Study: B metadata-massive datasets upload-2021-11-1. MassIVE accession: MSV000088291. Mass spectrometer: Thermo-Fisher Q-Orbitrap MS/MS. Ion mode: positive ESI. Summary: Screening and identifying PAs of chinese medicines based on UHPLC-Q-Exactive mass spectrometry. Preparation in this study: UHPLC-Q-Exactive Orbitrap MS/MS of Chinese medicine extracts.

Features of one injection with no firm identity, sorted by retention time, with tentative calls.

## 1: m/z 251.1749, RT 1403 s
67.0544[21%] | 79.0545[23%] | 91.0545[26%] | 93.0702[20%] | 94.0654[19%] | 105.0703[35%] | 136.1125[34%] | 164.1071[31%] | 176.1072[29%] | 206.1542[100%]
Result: Formula candidates: C14H23N2O2+ (93% of fragment height). Top candidate: [M+H]+ of C14H22N2O2. Under C14H23N2O2+: fragment formulas: 206.1542 C13H20NO+, 176.1072 C11H14NO+, 164.1071 C10H14NO+, 136.1125 C9H14N+, 105.0703 C8H9+, 94.0654 C6H8N+, 93.0702 C7H9+, 91.0545 C7H7+, 79.0545 C6H7+, 67.0544 C5H7+. Neutral losses: CH3NO to 206.1542.

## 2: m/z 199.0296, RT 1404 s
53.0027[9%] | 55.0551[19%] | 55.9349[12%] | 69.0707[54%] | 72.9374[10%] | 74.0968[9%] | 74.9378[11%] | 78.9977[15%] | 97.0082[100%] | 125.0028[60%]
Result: Unknown.

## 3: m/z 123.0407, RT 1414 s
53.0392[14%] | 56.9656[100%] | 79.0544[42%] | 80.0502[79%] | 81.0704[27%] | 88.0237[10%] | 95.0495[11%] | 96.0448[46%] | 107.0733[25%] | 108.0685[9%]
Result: Small ions: 53.0392 C4H5+.

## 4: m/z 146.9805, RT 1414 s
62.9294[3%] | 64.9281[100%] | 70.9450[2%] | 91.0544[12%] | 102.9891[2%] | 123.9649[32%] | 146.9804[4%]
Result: Likely inorganic or metal-containing ion. Estimated probability 0.80.

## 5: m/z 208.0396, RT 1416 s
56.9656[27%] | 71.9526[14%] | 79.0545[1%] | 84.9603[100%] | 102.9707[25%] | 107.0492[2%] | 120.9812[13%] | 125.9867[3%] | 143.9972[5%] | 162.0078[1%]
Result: Likely inorganic or metal-containing ion. Estimated probability 0.80.

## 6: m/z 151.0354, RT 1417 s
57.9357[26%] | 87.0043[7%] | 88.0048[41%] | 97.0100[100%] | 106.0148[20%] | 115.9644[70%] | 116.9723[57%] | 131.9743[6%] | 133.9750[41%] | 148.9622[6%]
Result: Neutral losses: CH3NO to 106.0148.

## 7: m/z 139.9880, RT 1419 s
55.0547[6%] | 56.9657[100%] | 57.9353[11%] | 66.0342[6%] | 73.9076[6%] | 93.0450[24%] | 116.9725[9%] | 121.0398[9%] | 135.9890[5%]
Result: Unassigned.

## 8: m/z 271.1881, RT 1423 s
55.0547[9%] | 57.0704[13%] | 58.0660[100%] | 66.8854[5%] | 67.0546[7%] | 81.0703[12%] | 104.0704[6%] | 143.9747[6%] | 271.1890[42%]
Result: Small ions: 67.0546 C5H7+, 57.0704 C4H9+, 55.0547 C4H7+.

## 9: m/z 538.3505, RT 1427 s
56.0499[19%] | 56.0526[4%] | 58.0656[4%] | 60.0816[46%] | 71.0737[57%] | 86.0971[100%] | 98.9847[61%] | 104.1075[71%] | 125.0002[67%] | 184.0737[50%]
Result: C26H53NO8P+; most likely C26H52NO8P as [M+H]+. No structure assigned. Estimated probability 0.71.
Annotated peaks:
  56.0499: C3H6N+
  60.0816: C3H10N+
  86.0971: C5H12N+
  98.9847: H4O4P+
  104.1075: C5H14NO+
  125.0002: C2H6O4P+
  184.0737: C5H15NO4P+

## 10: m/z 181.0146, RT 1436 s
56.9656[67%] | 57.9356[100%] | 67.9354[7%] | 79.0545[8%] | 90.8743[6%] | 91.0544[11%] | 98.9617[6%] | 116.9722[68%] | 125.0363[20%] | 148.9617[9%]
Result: Likely inorganic or metal-containing ion. Estimated probability 0.80.

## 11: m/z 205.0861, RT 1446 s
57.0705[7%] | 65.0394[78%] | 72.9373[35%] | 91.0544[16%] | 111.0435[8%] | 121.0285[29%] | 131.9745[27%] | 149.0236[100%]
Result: [M+H-H2O]+ of C12H14O4; probably Monobutyl phthalate, CCCCOC(=O)c1ccccc1C(=O)O or a near isomer. Estimated probability 0.88.
Annotated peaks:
  57.0705: C4H9+
  65.0394: C5H5+
  91.0544: C7H7+
  111.0435: C6H7O2+
  121.0285: C7H5O2+
  149.0236: C8H5O3+
Ranked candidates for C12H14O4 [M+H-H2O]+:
  Monobutyl phthalate, CCCCOC(=O)c1ccccc1C(=O)O (0.46)
  none of these (0.54)

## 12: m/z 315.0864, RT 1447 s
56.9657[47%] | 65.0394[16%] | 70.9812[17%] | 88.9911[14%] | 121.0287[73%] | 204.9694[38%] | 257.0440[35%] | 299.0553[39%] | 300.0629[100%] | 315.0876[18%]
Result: [M+H]+ of C17H14O6; probably Jaranol, COc1cc(O)c2c(=O)c(OC)c(-c3ccc(O)cc3)oc2c1 or a near isomer. Estimated probability 0.88.
Annotated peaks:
  65.0394: C5H5+
  121.0287: C7H5O2+
  299.0553: C16H11O6+
  300.0629: C16H12O6+•
  315.0876: C17H15O6+ (precursor)
Ranked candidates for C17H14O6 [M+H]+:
  Jaranol, COc1cc(O)c2c(=O)c(OC)c(-c3ccc(O)cc3)oc2c1 (0.21)
  5,7,4'-Trihydroxy-3-methoxy-6-methylflavone, COc1c(-c2ccc(O)cc2)oc2cc(O)c(C)c(O)c2c1=O (0.04)
  none of these (0.75)

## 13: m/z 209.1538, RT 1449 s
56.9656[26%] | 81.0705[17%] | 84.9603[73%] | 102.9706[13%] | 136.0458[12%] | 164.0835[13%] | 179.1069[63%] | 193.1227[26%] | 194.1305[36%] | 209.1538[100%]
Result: Best ion formula, uncertain: C13H21O2+. Estimated probability 0.81.
Annotated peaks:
  81.0705: C6H9+
  179.1069: C11H15O2+
  193.1227: C12H17O2+
  194.1305: C12H18O2+•
  209.1538: C13H21O2+ (precursor)

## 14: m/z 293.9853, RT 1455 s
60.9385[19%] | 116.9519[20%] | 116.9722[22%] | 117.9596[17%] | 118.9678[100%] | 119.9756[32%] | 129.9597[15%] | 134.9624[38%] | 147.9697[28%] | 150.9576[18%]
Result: Likely inorganic or metal-containing ion. Estimated probability 0.80.

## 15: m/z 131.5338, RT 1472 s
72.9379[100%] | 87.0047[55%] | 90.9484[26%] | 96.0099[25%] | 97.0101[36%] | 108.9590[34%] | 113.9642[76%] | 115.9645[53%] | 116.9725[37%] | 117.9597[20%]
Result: Unassigned.
